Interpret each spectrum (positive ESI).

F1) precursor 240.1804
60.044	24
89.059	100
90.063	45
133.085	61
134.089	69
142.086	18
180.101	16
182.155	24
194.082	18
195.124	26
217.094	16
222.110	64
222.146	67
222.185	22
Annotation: The ion is C10H26NO5+. A better scan would help confirm this. Elutes at 104 s.

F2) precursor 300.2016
87.044	100	C4H7O2+
131.070	38	C6H11O3+
179.117	90
187.107	13
219.122	59	C10H19O5+ (C2H11NO2 lost)
237.132	12	C10H21O6+ (C2H9NO lost)
254.173	5
255.074	10
282.169	22
290.318	5
Annotation: Best ion formula, uncertain: C12H30NO7+. This ion alone may not settle the call. Confidence 0.63. Elutes at 108 s.

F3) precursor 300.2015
87.044	100	C4H7O2+
131.070	45	C6H11O3+
179.117	36
219.122	54	C10H19O5+ (C2H11NO2 lost)
237.132	12	C10H21O6+ (C2H9NO lost)
254.174	6
264.158	7
282.134	5
282.169	24
Annotation: [M+NH4]+ of C12H26O7; best candidate, uncertain: Hexaethylene glycol, OCCOCCOCCOCCOCCOCCO. Confidence 0.58. Elutes at 109 s.
Chance of each structure for C12H26O7 [M+NH4]+: Hexaethylene glycol, OCCOCCOCCOCCOCCOCCO: 0.58; something else: 0.42

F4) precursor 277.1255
259.114	65	C10H20NaO6+ (H2O lost)
277.125	100	C10H22NaO7+ (precursor)
Annotation: Ion C10H22NaO7+, likely [M+Na]+ of C10H22O7; structure open. A better scan would help confirm this. Confidence 0.81. Elutes at 110 s.

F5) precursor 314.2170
89.059	42	C4H9O2+
101.059	60	C5H9O2+
107.069	15	C4H11O3+
119.069	9	C5H11O3+
133.085	23	C6H13O3+
145.085	31	C7H13O3+
151.096	22	C6H15O4+
152.056	5	C4H10NO5+
163.096	32	C7H15O4+
195.121	11	C8H19O5+
207.122	14
225.132	5	C9H21O6+ (C4H11NO lost)
269.158	100	C11H25O7+ (C2H7N lost)
296.184	7
Annotation: Ion C13H32NO7+, likely [M+NH4]+ of C13H28O7; structure open. Confidence 0.85. Elutes at 111 s.

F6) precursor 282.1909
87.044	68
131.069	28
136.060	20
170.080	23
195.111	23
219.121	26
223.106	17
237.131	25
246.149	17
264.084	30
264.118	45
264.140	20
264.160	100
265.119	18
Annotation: Best ion formula, uncertain: C12H28NO6+. This ion alone may not settle the call. Elutes at 114 s.

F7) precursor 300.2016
87.044	100	C4H7O2+
131.070	46	C6H11O3+
179.117	7
187.107	7
219.122	53	C10H19O5+ (C2H11NO2 lost)
237.133	13	C10H21O6+ (C2H9NO lost)
Annotation: [M+NH4]+ of C12H26O7; best candidate, uncertain: Hexaethylene glycol, OCCOCCOCCOCCOCCOCCO. Confidence 0.60. Elutes at 120 s.
Chance of each structure for C12H26O7 [M+NH4]+: Hexaethylene glycol, OCCOCCOCCOCCOCCOCCO: 0.60; something else: 0.40

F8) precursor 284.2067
89.059	42	C4H9O2+
133.085	65	C6H13O3+
151.096	10	C6H15O4+
177.112	13
195.122	7	C8H19O5+ (C4H11NO lost)
239.148	100	C10H23O6+ (C2H7N lost)
256.165	10
266.137	7
266.174	18
Annotation: Ion C12H30NO6+, likely [M+NH4]+ of C12H26O6; structure open. Class: Organooxygen compounds. Confidence 0.90. Elutes at 124 s.
Chance of each structure for C12H26O6 [M+NH4]+: 3,6,9,12,15-Pentaoxaheptadecan-1-ol, CCOCCOCCOCCOCCOCCO: 0.51; something else: 0.49

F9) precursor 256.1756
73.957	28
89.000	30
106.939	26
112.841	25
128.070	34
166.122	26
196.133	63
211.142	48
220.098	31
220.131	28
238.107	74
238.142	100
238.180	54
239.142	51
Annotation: Best ion formula, uncertain: C10H26NO6+. This ion alone may not settle the call. Elutes at 130 s.

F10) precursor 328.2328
89.059	71	C4H9O2+
107.070	6	C4H11O3+
133.085	100	C6H13O3+
151.096	5	C6H15O4+
177.112	32	C8H17O4+
195.122	9	C8H19O5+
239.148	10	C10H23O6+ (C4H11NO lost)
268.129	8
283.174	87	C12H27O7+ (C2H7N lost)
286.139	8
310.139	13
Annotation: [M+NH4]+ of C14H30O7; best candidate, uncertain: CCOCCOCCOCCOCCOCCOCCO. Class: Organooxygen compounds. Confidence 0.61. Elutes at 138 s.
Chance of each structure for C14H30O7 [M+NH4]+: CCOCCOCCOCCOCCOCCOCCO: 0.61; something else: 0.39

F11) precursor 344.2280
87.044	100	C4H7O2+
89.059	5	C4H9O2+
131.070	15	C6H11O3+
157.086	6	C8H13O3+
175.096	47	C8H15O4+
263.148	6	C12H23O6+ (C2H11NO2 lost)
Annotation: [M+NH4]+ of C14H30O8; best candidate, uncertain: heptaethylene glycol, OCCOCCOCCOCCOCCOCCOCCO. Confidence 0.67. Elutes at 139 s.
Chance of each structure for C14H30O8 [M+NH4]+: heptaethylene glycol, OCCOCCOCCOCCOCCOCCOCCO: 0.67; something else: 0.33

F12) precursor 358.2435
89.059	59	C4H9O2+
101.059	23	C5H9O2+
107.070	13	C4H11O3+
119.070	6	C5H11O3+
133.085	100	C6H13O3+
145.085	36	C7H13O3+
151.096	43	C6H15O4+
163.096	9	C7H15O4+
177.112	8	C8H17O4+
189.112	7	C9H17O4+
195.122	8	C8H19O5+
207.122	15
251.148	6
313.185	68	C13H29O8+ (C2H7N lost)
Annotation: Ion C15H36NO8+, likely [M+NH4]+ of C15H32O8; structure open. Confidence 0.84. Elutes at 143 s.

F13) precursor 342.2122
87.044	18	C4H7O2+
89.059	20	C4H9O2+
103.038	100	C4H7O3+
131.070	8	C6H11O3+
133.085	31	C6H13O3+
147.064	63	C6H11O4+
151.095	14	C6H15O4+
163.096	48	C7H15O4+
191.091	72
200.139	11
239.148	12	C10H23O6+
279.143	46	C12H23O7+ (C2H9NO lost)
297.153	24	C12H25O8+ (C2H7N lost)
298.212	10
Annotation: Ion C14H32NO8+, likely [M+NH4]+ of C14H28O8; structure open. Confidence 0.88. Elutes at 152 s.
Chance of each structure for C14H28O8 [M+NH4]+: CCOC(=O)COCCOCCOCCOCCOCCO: 0.07; CCOC(COCCOCCOCCOCC(=O)O)OCC (in silico): 0.05; something else: 0.88

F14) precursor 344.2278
87.044	100	C4H7O2+
89.059	9	C4H9O2+
131.070	17	C6H11O3+
133.085	10	C6H13O3+
157.085	7	C8H13O3+
175.096	52	C8H15O4+
185.091	4
263.148	8	C12H23O6+ (C2H11NO2 lost)
344.223	6	C14H34NO8+ (precursor)
Annotation: [M+NH4]+ of C14H30O8; best candidate, uncertain: heptaethylene glycol, OCCOCCOCCOCCOCCOCCOCCO. Confidence 0.65. Elutes at 152 s.
Chance of each structure for C14H30O8 [M+NH4]+: heptaethylene glycol, OCCOCCOCCOCCOCCOCCOCCO: 0.65; something else: 0.35

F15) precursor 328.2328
89.059	73	C4H9O2+
107.070	6	C4H11O3+
133.085	100	C6H13O3+
134.089	5
151.096	4	C6H15O4+
177.112	33	C8H17O4+
195.122	10	C8H19O5+
239.148	9	C10H23O6+ (C4H11NO lost)
283.174	86	C12H27O7+ (C2H7N lost)
284.178	8
Annotation: [M+NH4]+ of C14H30O7; best candidate, uncertain: CCOCCOCCOCCOCCOCCOCCO. Class: Organooxygen compounds. Confidence 0.63. Elutes at 155 s.
Chance of each structure for C14H30O7 [M+NH4]+: CCOCCOCCOCCOCCOCCOCCO: 0.63; something else: 0.37

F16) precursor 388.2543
87.044	100	C4H7O2+
89.059	11	C4H9O2+
113.059	10	C6H9O2+
117.091	4	C6H13O2+
131.070	47	C6H11O3+
133.085	12	C6H13O3+
157.085	4	C8H13O3+
175.096	12	C8H15O4+
177.111	4	C8H17O4+
201.112	4	C10H17O4+
219.122	16
307.175	5
370.176	5
Annotation: [M+NH4]+ of C16H34O9; a weak lead is Octaethylene glycol, OCCOCCOCCOCCOCCOCCOCCOCCO or something close to it. Class: Organooxygen compounds. Confidence 0.66. Elutes at 163 s.
Chance of each structure for C16H34O9 [M+NH4]+: Octaethylene glycol, OCCOCCOCCOCCOCCOCCOCCOCCO: 0.46; something else: 0.54

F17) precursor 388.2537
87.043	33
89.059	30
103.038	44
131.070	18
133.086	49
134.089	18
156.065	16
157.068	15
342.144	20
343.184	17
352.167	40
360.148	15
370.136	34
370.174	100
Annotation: Best ion formula, uncertain: C16H38NO9+. A better scan would help confirm this. Elutes at 179 s.

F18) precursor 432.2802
87.044	50	C4H7O2+
89.059	84	C4H9O2+ from *CCOCCO
107.070	7	C4H11O3+ from *OCCOCCO
113.059	5	C6H9O2+
131.070	19	C6H11O3+
133.085	100	C6H13O3+ from *CCOCCOCCO
175.096	11	C8H15O4+
177.075	5	C7H13O5+
177.112	26	C8H17O4+ from *CCOCCOCCOCCO
414.158	5
415.254	4
Annotation: [M+NH4]+ of C18H38O10, probably Nonaethylene glycol, OCCOCCOCCOCCOCCOCCOCCOCCOCCO. Class: Organooxygen compounds. Confidence 0.85. Elutes at 187 s.
Chance of each structure for C18H38O10 [M+NH4]+: Nonaethylene glycol, OCCOCCOCCOCCOCCOCCOCCOCCOCCO: 0.85; something else: 0.15

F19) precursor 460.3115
87.044	5	C4H7O2+
89.059	70	C4H9O2+
107.070	6	C4H11O3+
133.085	100	C6H13O3+
177.111	26	C8H17O4+
283.174	7	C12H27O7+
415.253	7	C18H39O10+ (C2H7N lost)
Annotation: [M+NH4]+ of C20H42O10; best candidate, uncertain: PEG-10EO, CCOCCOCCOCCOCCOCCOCCOCCOCCOCCO. Class: Organooxygen compounds. Confidence 0.54. Elutes at 190 s.
Chance of each structure for C20H42O10 [M+NH4]+: PEG-10EO, CCOCCOCCOCCOCCOCCOCCOCCOCCOCCO: 0.54; something else: 0.46

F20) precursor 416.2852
89.059	74	C4H9O2+
107.070	6	C4H11O3+
133.085	100	C6H13O3+
134.089	7
177.112	30	C8H17O4+
283.174	4	C12H27O7+
327.200	4	C14H31O8+ (C4H11NO lost)
371.226	17	C16H35O9+ (C2H7N lost)
Annotation: Ion C18H42NO9+, likely [M+NH4]+ of C18H38O9; structure open. Confidence 0.84. Elutes at 192 s.
Chance of each structure for C18H38O9 [M+NH4]+: 3,6,9,12,15,18,21,24-octaoxahexacosan-1-ol, CCOCCOCCOCCOCCOCCOCCOCCOCCO: 0.41; something else: 0.59

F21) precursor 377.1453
99.043	5	C5H7O2+
243.087	100	C12H11N4O2+
331.128	12
341.155	5
359.128	9
359.165	14
Annotation: Likely Riboflavin, Cc1cc2nc3c(=O)[nH]c(=O)nc-3n(CC(O)C(O)C(O)CO)c2cc1C or a close isomer (C17H20N4O6, [M+H]+). Class: Pteridines and derivatives. Confidence 0.88. Elutes at 195 s.
Chance of each structure for C17H20N4O6 [M+H]+: Riboflavin, Cc1cc2nc3c(=O)[nH]c(=O)nc-3n(CC(O)C(O)C(O)CO)c2cc1C: 0.39; Cc1ccc2c(nc3c(=O)[nH]c(=O)nc-3n2CC(O)C(O)C(O)CO)c1C: 0.04; something else: 0.57

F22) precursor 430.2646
87.044	20	C4H7O2+
89.059	56	C4H9O2+
103.038	100	C4H7O3+
107.070	8	C4H11O3+
131.070	20	C6H11O3+
133.085	80	C6H13O3+
147.065	20	C6H11O4+
163.096	9	C7H15O4+
175.096	12	C8H15O4+
177.112	25	C8H17O4+
191.091	6	C8H15O5+
207.122	8	C9H19O5+
235.117	8	C10H19O6+
385.206	10	C16H33O10+ (C2H7N lost)
Annotation: [M+NH4]+ of C18H36O10; best candidate, uncertain: CCOC(=O)COCCOCCOCCOCCOCCOCCOCCO. Class: Carboxylic acids and derivatives. Confidence 0.69. Elutes at 197 s.
Chance of each structure for C18H36O10 [M+NH4]+: CCOC(=O)COCCOCCOCCOCCOCCOCCOCCO: 0.69; COC(=O)CCOCCOCCOCCOCCOCCOCCOCCO: 0.05; something else: 0.26

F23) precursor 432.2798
87.043	4	C4H7O2+
89.059	84	C4H9O2+ from *CCOCCO
107.069	8	C4H11O3+ from *OCCOCCO
133.085	100	C6H13O3+ from *CCOCCOCCO
177.111	23	C8H17O4+ from *CCOCCOCCOCCO
415.251	4	C18H39O10+ (NH3 lost)
Annotation: [M+NH4]+ of C18H38O10, probably Nonaethylene glycol, OCCOCCOCCOCCOCCOCCOCCOCCOCCO. Class: Organooxygen compounds. Confidence 0.88. Elutes at 206 s.
Chance of each structure for C18H38O10 [M+NH4]+: Nonaethylene glycol, OCCOCCOCCOCCOCCOCCOCCOCCOCCO: 0.88; something else: 0.12

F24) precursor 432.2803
87.044	5	C4H7O2+
89.059	82	C4H9O2+ from *CCOCCO
107.070	7	C4H11O3+ from *OCCOCCO
133.085	100	C6H13O3+ from *CCOCCOCCO
177.112	25	C8H17O4+ from *CCOCCOCCOCCO
415.253	4
Annotation: [M+NH4]+ of C18H38O10, probably Nonaethylene glycol, OCCOCCOCCOCCOCCOCCOCCOCCOCCO. Class: Organooxygen compounds. Confidence 0.88. Elutes at 208 s.
Chance of each structure for C18H38O10 [M+NH4]+: Nonaethylene glycol, OCCOCCOCCOCCOCCOCCOCCOCCOCCO: 0.88; something else: 0.12

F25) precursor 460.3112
89.059	77	C4H9O2+
107.070	6	C4H11O3+
133.085	100	C6H13O3+
134.089	6
177.112	27	C8H17O4+
415.252	7	C18H39O10+ (C2H7N lost)
Annotation: [M+NH4]+ of C20H42O10; best candidate, uncertain: PEG-10EO, CCOCCOCCOCCOCCOCCOCCOCCOCCOCCO. Class: Organooxygen compounds. Confidence 0.55. Elutes at 208 s.
Chance of each structure for C20H42O10 [M+NH4]+: PEG-10EO, CCOCCOCCOCCOCCOCCOCCOCCOCCOCCO: 0.55; something else: 0.45

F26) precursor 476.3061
87.043	26	C4H7O2+
89.059	75	C4H9O2+ from *CCOCCO
90.063	13
103.038	100	C4H7O3+
104.042	31
105.044	18
131.070	15	C6H11O3+
133.085	84	C6H13O3+ from *CCOCCOCCO
134.089	28
135.091	18
147.065	16	C6H11O4+
177.113	19
440.179	14
458.234	11
Annotation: [M+NH4]+ of C20H42O11, probably decaethylene glycol, OCCOCCOCCOCCOCCOCCOCCOCCOCCOCCO. Class: Organooxygen compounds. Confidence 0.82. Elutes at 209 s.
Chance of each structure for C20H42O11 [M+NH4]+: decaethylene glycol, OCCOCCOCCOCCOCCOCCOCCOCCOCCOCCO: 0.82; something else: 0.18

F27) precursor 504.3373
87.044	6	C4H7O2+
89.059	82	C4H9O2+
107.070	6	C4H11O3+
133.085	100	C6H13O3+
134.089	6
177.111	25	C8H17O4+
Annotation: [M+NH4]+ of C22H46O11; best candidate, uncertain: CCOCCOCCOCCOCCOCCOCCOCCOCCOCCOCCO. Class: Organooxygen compounds. Confidence 0.64. Elutes at 220 s.
Chance of each structure for C22H46O11 [M+NH4]+: CCOCCOCCOCCOCCOCCOCCOCCOCCOCCOCCO: 0.64; OCCOCCOCCOCCOCCCCOCCOCCOCCOCCOCCO: 0.03; something else: 0.33

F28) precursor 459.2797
87.044	7	C4H7O2+
89.059	100	C4H9O2+ from *CCOCCO
90.062	5
107.070	8	C4H11O3+ from *OCCOCCO
133.085	81	C6H13O3+ from *CCOCCOCCO
134.089	6
177.111	11	C8H17O4+ from *CCOCCOCCOCCO
Annotation: [M+H]+ of C20H42O11, probably decaethylene glycol, OCCOCCOCCOCCOCCOCCOCCOCCOCCOCCO. Class: Organooxygen compounds. Confidence 0.71. Elutes at 220 s.
Chance of each structure for C20H42O11 [M+H]+: decaethylene glycol, OCCOCCOCCOCCOCCOCCOCCOCCOCCOCCO: 0.71; something else: 0.29

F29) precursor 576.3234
87.044	10	C4H7O2+
89.059	17	C4H9O2+
103.038	100	C4H7O3+
103.075	7	C5H11O2+
131.070	9	C6H11O3+
133.085	27	C6H13O3+
147.065	21	C6H11O4+
147.101	7	C7H15O3+
163.096	8	C7H15O4+
171.065	7	C8H11O4+
177.112	7	C8H17O4+
182.190	9	C12H24N+
207.123	7
235.117	9	C10H19O6+
Annotation: Ion C24H50NO14+, likely [M+NH4]+ of C24H46O14; structure open. Class: Carboxylic acids and derivatives. Confidence 0.81. Elutes at 240 s.
Chance of each structure for C24H46O14 [M+NH4]+: COC(=O)CCOCCOCCOCCOCCOCCOCCOCCOCCOCCOCC(=O)O: 0.27; O=CCOCCOCCOCCOCCOCCOCCOCCOCCOCCOCCOCC(=O)O: 0.14; CC(=O)OCCOCCOCCOCCOCCOCCOCCOCCOCCOCCOCC(=O)O: 0.14; COC(=O)COCCOCCOCCOCCOCCOCCOCCOCCOCCOCC(=O)OC: 0.04; something else: 0.41

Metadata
Source given for the study: environmental samples
MS platform: LTQ Orbitrap Elite
This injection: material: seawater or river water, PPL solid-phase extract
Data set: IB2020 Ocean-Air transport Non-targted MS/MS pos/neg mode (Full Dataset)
